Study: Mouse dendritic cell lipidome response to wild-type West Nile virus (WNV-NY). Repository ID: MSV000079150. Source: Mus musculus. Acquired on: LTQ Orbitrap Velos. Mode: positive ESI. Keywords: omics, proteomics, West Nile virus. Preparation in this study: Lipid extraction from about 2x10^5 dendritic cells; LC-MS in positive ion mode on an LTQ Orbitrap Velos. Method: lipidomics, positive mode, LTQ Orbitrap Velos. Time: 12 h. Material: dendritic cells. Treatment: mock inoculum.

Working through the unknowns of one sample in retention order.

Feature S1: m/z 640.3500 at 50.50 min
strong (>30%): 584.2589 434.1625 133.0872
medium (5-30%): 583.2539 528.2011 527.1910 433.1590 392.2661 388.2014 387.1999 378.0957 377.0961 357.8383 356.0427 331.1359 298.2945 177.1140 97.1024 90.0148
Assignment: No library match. No formula scored well. Low-mass fragments fit 133.0872 C6H13O3+, 97.1024 C7H13+. Often a marker: 133.0872 (polyethylene glycol unit); isomers are possible.

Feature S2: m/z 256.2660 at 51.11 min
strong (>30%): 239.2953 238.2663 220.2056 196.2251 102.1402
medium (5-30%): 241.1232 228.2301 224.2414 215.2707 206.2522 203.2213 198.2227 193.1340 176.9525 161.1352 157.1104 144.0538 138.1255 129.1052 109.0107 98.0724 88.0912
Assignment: Best ion formula, uncertain: C16H34NO+. Much of the strong signal is not assigned to this ion.

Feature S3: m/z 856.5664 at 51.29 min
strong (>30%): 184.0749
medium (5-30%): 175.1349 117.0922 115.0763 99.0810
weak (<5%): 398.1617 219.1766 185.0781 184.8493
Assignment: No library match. No formula scored well. Low-mass fragments fit 117.0922 C6H13O2+, 115.0763 C6H11O2+.

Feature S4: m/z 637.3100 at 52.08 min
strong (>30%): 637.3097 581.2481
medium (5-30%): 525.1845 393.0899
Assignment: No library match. Ranked ion formulas (unconfirmed): C33H49O10S+ (score 0.18, explains 94%); C29H49O15+ (score 0.14, explains 93%). Precursor loses C4H8 to 581.2481.

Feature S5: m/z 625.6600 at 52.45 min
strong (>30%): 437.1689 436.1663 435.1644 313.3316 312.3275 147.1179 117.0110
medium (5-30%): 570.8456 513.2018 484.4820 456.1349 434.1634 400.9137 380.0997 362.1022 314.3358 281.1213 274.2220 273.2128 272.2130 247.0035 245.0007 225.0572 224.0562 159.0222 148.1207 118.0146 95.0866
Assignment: The ion at 313.3316 would be the monomer if this is a proton-bound dimer. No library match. No formula scored well. Low-mass fragments fit 147.1179 C11H15+, 95.0866 C7H11+.

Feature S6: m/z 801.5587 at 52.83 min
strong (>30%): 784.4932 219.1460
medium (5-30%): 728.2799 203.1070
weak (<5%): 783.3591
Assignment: Best ion formula, uncertain: C48H73N4O6+. This ion alone may not settle the call.

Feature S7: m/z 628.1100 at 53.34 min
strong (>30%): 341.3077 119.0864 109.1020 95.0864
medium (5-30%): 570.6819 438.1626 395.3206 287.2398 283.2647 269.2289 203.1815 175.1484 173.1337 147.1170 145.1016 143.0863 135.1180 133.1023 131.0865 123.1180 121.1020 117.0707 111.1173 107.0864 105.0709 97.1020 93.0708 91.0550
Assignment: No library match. No formula scored well. Low-mass fragments fit 173.1337 C13H17+, 143.0863 C11H11+, 135.1180 C10H15+, 133.1023 C10H13+, 131.0865 C10H11+, 123.1180 C9H15+, 121.1020 C9H13+, 119.0864 C9H11+, 117.0707 C9H9+, 111.1173 C8H15+, 109.1020 C8H13+, 107.0864 C8H11+, 105.0709 C8H9+, 97.1020 C7H13+, 95.0864 C7H11+, 93.0708 C7H9+, 91.0550 C7H7+. Often a marker: 91.0550 (benzyl or tropylium); isomers are possible.

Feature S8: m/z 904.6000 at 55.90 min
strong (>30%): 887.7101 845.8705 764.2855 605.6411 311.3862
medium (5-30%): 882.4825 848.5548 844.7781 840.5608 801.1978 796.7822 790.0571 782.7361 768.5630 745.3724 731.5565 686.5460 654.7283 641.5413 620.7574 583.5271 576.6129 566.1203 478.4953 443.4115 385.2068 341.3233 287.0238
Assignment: Best ion formula, uncertain: C47H87NO13P+.

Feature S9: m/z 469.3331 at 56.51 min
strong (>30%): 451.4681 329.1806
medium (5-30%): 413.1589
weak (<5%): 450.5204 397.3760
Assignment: Best ion formula, uncertain: C28H46NaO4+.

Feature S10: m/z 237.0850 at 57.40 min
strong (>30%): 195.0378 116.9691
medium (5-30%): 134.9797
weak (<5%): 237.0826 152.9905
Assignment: Reads as calcium adduct ion (CaC8H21O3S+).

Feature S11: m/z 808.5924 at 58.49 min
strong (>30%): 184.0020 [C3H7NO6P+]
medium (5-30%): 752.3961 749.5806 667.5363 623.5801 [C43H75O2+ (loss of C3H8NO6P)] 589.3389 588.3785 371.1304 370.1633
weak (<5%): 751.4513 590.3642
Assignment: Best ion formula, uncertain: C46H83NO8P+.

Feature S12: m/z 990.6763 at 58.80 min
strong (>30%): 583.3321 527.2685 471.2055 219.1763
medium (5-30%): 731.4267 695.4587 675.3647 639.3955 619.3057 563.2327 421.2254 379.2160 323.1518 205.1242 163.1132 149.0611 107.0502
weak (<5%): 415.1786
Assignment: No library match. No formula scored well. Low-mass fragments fit 163.1132 C11H15O+, 107.0502 C7H7O+.

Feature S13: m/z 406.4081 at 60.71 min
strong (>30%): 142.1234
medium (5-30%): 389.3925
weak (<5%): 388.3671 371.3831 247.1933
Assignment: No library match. Ranked ion formulas (unconfirmed): C27H52NO+ (score 0.42, explains 34%).

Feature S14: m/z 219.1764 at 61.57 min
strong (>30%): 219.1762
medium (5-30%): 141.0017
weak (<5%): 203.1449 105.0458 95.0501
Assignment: Best ion formula, uncertain: C15H23O+.

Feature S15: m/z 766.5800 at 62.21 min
strong (>30%): 625.5741 [C39H78O3P+ (loss of C5H3NO4)] 184.0383 [C4H11NO5P+]
medium (5-30%): 624.6993
weak (<5%): 623.5815 [C43H75O2+ (loss of CH6NO5P)]
Assignment: Best ion formula, uncertain: C44H81NO7P+.

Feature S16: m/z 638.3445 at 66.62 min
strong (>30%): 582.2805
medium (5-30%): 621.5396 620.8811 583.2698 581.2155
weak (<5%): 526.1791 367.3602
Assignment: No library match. Ranked ion formulas (unconfirmed): C29H52NO14+ (score 0.13, explains 33%). Precursor loses C4H8 to 582.2805.

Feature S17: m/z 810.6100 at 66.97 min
strong (>30%): 184.0094
medium (5-30%): 754.4674 751.6023 750.5531 [C43H77NO7P+ (loss of C3H8O)] 669.6685
weak (<5%): 793.7848 792.8159 753.4781 537.5643
Assignment: Tentatively the lipid PC 38:4 (C46H85NO8P, [M]+).

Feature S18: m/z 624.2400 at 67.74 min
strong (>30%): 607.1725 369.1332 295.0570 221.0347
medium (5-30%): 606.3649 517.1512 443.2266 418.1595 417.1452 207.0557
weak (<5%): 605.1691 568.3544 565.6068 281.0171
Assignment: Reads as siloxane background ion. A better scan would help confirm this.

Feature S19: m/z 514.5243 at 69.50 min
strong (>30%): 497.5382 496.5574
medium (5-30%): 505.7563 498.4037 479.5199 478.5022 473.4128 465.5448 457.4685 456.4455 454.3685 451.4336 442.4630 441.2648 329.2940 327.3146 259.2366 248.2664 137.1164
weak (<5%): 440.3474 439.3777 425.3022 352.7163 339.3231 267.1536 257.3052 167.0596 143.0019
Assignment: Best ion formula, uncertain: C32H68NO3+. This ion alone may not settle the call. Much of the strong signal is not assigned to this ion.
